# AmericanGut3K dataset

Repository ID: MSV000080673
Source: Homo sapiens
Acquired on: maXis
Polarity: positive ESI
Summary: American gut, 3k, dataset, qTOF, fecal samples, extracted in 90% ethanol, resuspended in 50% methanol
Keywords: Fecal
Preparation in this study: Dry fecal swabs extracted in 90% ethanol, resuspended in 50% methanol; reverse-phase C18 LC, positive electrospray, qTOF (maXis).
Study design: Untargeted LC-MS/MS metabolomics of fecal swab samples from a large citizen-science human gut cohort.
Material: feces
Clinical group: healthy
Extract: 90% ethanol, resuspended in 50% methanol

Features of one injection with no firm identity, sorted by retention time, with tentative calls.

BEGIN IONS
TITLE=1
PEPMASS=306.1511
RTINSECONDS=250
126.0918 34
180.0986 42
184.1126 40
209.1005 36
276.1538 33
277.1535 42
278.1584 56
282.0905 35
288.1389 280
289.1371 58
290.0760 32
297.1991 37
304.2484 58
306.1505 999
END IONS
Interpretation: Small ions: 126.0918 C7H12NO+.

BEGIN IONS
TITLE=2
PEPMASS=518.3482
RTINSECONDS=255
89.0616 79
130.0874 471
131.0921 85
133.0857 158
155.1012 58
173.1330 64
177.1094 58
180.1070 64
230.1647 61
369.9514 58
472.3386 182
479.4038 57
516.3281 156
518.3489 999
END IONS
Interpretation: Ion formula probably C30H48NO6+.

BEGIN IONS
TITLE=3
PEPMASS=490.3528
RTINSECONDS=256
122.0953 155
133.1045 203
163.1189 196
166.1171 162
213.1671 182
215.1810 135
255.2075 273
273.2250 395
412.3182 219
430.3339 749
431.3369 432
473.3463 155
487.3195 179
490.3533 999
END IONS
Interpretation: Ion formula probably C29H48NO5+.

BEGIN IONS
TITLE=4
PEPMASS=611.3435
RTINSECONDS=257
150.0918 304 C9H12NO+
168.1019 488 C9H14NO2+
169.1045 92
275.1765 199 C16H23N2O2+
276.1849 44
291.1738 52
293.1863 950 C16H25N2O3+
294.1903 214
295.1950 48
590.3154 41
591.3036 46
600.3453 49
608.3513 68
611.3461 999 C33H47N4O7+ precursor
END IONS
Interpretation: Ion formula probably C33H47N4O7+. A better scan would help confirm this.

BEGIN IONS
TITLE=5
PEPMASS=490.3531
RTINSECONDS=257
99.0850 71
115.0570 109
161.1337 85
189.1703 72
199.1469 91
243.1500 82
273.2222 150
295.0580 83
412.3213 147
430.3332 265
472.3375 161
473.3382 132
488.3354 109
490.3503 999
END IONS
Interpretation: Neutral losses: C2H4O2 to 430.3332. Small ions: 161.1337 C12H17+.

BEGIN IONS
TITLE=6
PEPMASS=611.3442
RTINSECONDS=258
126.0905 41
150.0929 150 C9H12NO+
168.1027 583 C9H14NO2+
169.1070 72
275.1750 172
276.1795 86
293.1866 999 C16H25N2O3+
294.1894 244
608.3791 43
611.3448 830 C33H47N4O7+ precursor
END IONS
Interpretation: Ion C33H47N4O7+, likely [M+H]+ of C33H46N4O7; structure open. Likely class: Tetrapyrroles and derivatives. A better scan would help confirm this.

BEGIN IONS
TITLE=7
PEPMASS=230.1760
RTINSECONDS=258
83.0873 55
85.0650 204 C5H9O+
86.0966 311 C5H12N+
118.0883 100
146.1179 999 C7H16NO2+ (loss of C5H8O)
147.1301 56
156.1400 182
170.1541 229 C10H20NO+ (loss of C2H4O2)
184.1278 100
198.1483 151
205.1286 67
207.1247 62
218.0192 53
230.1735 440 C12H24NO3+ precursor
END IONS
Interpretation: Ion formula probably C12H24NO3+. A better scan would help confirm this.

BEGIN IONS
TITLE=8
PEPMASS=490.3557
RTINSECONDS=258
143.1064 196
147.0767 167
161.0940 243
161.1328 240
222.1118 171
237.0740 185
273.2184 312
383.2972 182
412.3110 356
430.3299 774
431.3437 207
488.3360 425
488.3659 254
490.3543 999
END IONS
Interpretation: Ion formula probably C29H48NO5+. A better scan would help confirm this.
